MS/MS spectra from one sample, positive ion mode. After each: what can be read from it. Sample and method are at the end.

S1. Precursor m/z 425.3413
**20-100%** 165.0909 [C10H13O2+],149.0960 [C10H13O+],81.0700 [C6H9+]
**5-20%** 137.0959 [C9H13O+],135.1170 [C10H15+],109.1012 [C8H13+],95.0854 [C7H11+],93.0697 [C7H9+]
**0-5%** 193.7746,157.1018 [C12H13+],147.1162 [C11H15+],133.1009 [C10H13+],123.1168 [C9H15+],121.1013 [C9H13+],119.0859 [C9H11+],107.0855 [C8H11+],105.0698 [C8H9+],91.0547 [C7H7+]
Assignment: [M+H]+ of C29H44O2; a weak lead is alpha-Tocotrienol, CC(C)=CCCC(C)=CCCC(C)=CCCC1(C)CCc2c(C)c(O)c(C)c(C)c2O1 or something close to it. Class: Prenol lipids. Estimated probability 0.51. Observed at 11.2 min.
Candidates, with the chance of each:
- alpha-Tocotrienol, CC(C)=CCCC(C)=CCCC(C)=CCCC1(C)CCc2c(C)c(O)c(C)c(C)c2O1 as [M+H]+ 0.25
- CC(C)=CCCC(C)=CCCC(C)=CCCC(C)(O)CCc1c(C)c(O)c(C)c(C)c1O as [M+H-H2O]+ 0.08
- CC(C)=CCCC(C)=CCCC(C)=CCCC(C)(O)CCc1c(C)c(C)c(O)c(O)c1C as [M+H-H2O]+ 0.07
- CC(C)=CCCC(C)=CCCC(C)=CCCC(C)(O)CCc1c(C)c(C)c(C)c(O)c1O as [M+H-H2O]+ 0.05
- C=CC(=C(C)CCC=C(C)CCCC(C)C)C1(C)CCc2c(C)c(O)c(C)c(C)c2O1 as [M+H]+ 0.05
- not listed 0.50

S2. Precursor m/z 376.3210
**20-100%** 138.0911 [C8H12NO+],121.0646 [C8H9O+]
**5-20%** 376.3209 [C24H42NO2+ (precursor)]
**0-5%** 93.0705,91.0543,81.0698,71.0856
Assignment: [M+H]+ of C24H41NO2; probably N-[2-(4-hydroxyphenyl)ethyl]hexadecanamide, CCCCCCCCCCCCCCCC(=O)NCCc1ccc(O)cc1 or a near isomer. Estimated probability 0.85. Observed at 11.1 min.
Candidates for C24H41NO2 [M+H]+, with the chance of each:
- N-[2-(4-hydroxyphenyl)ethyl]hexadecanamide, CCCCCCCCCCCCCCCC(=O)NCCc1ccc(O)cc1 0.24
- not listed 0.76

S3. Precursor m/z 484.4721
**20-100%** 484.4742 [C30H62NO3+ (precursor)],466.3388,256.2634 [C16H34NO+],255.2316 [C16H31O2+],85.0284 [C4H5O2+]
**5-20%** 321.2763,283.2625 [C18H35O2+],248.0454,188.1153,151.8846,102.0914 [C5H12NO+],88.0759 [C4H10NO+],81.0705 [C6H9+],70.0654 [C4H8N+]
Assignment: Tentative composition C30H62NO3+. Estimated probability 0.84. Observed at 11.2 min.

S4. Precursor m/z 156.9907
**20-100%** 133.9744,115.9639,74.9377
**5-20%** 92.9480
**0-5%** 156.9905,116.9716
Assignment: Likely inorganic or metal-containing ion. Estimated probability 0.80. Observed at 11.1 min.

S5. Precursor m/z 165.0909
**20-100%** 165.0909 [C10H13O2+ (precursor)],137.0959 [C9H13O+]
**5-20%** 123.9547,122.0724 [C8H10O+•],119.0854 [C9H11+],115.9639,109.1010 [C8H13+],95.0853 [C7H11+],83.0604,81.0700 [C6H9+]
**0-5%** 148.0870,124.0866,116.9713,107.0608,101.0253,93.0701 [C7H9+],91.0543 [C7H7+],82.9284
Assignment: Ion C10H13O2+, likely [M+H]+ of C10H12O2; structure open. Estimated probability 0.81. Observed at 11.0 min.
Candidates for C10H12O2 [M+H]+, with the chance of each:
- Duroquinone, CC1=C(C)C(=O)C(C)=C(C)C1=O 0.36
- not listed 0.64

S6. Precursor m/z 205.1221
**20-100%** 205.1222 [C13H17O2+ (precursor)],190.0987 [C12H14O2+•],149.0960 [C10H13O+],113.9636
**5-20%** 187.1111 [C13H15O+],177.1270 [C12H17O+],175.0754 [C11H11O2+],163.1118 [C11H15O+],159.1168 [C12H15+],135.0804 [C9H11O+],131.9739,107.0853 [C8H11+],72.9371
**0-5%** 172.0877 [C12H12O+•],161.0959 [C11H13O+],135.1164 [C10H15+],121.1010 [C9H13+],119.0852 [C9H11+]
Assignment: Ion C13H17O2+, likely [M+H]+ of C13H16O2; structure open. A better scan would help confirm this. Estimated probability 0.91. Observed at 11.5 min.
Candidates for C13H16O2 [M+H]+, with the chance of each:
- 2,5,7,8-tetramethyl-2H-chromen-6-ol, Cc1c(C)c2c(c(C)c1O)C=CC(C)O2 0.39
- 2,2,3,5,6-pentamethyl-1-benzofuran-4-one, CC1=C(C)C(=O)C2=C(C)C(C)(C)OC2=C1 0.03
- not listed 0.58

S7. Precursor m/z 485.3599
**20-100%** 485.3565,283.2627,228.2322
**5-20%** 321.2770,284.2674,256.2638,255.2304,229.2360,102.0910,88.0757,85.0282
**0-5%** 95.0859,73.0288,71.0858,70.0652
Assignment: By mass alone: 102.0910 C5H12NO+, 95.0859 C7H11+, 88.0757 C4H10NO+, 85.0282 C4H5O2+, 73.0288 C3H5O2+, 71.0858 C5H11+, 70.0652 C4H8N+. Formula: undetermined. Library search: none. Observed at 11.3 min.

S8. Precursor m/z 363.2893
**20-100%** 363.2891 [C23H39O3+ (precursor)],179.1429 [C12H19O+],123.0800 [C8H11O+]
**5-20%** 322.1583,193.1571,187.1471 [C14H19+],109.0647 [C7H9O+],108.1081,90.9769,85.0649 [C5H9O+],81.0700 [C6H9+],71.0856 [C5H11+]
Assignment: [M+H]+ of C23H38O3; a weak lead is methyl 11-(3,4-dimethyl-5-pentylfuran-2-yl)undec-10-enoate, CCCCCc1oc(C=CCCCCCCCCC(=O)OC)c(C)c1C or something close to it. Estimated probability 0.52. Observed at 11.1 min.
Candidates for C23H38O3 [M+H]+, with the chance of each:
- methyl 11-(3,4-dimethyl-5-pentylfuran-2-yl)undec-10-enoate, CCCCCc1oc(C=CCCCCCCCCC(=O)OC)c(C)c1C 0.36
- not listed 0.64

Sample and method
The study covers: Homo sapiens, Solanum lycopersicum
MS platform: Q Exactive
Preparation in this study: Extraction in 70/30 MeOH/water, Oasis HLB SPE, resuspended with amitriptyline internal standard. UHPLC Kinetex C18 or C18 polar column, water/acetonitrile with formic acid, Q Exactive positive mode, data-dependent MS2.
Extract: 70/30 methanol/water, SPE
Group: mixture percent fecal 1_fecal 2_tomato_serum: 0_50_0_50
Method: C18-polar chromatography, positive mode, Q Exactive
Material: mixture of extracts
Title: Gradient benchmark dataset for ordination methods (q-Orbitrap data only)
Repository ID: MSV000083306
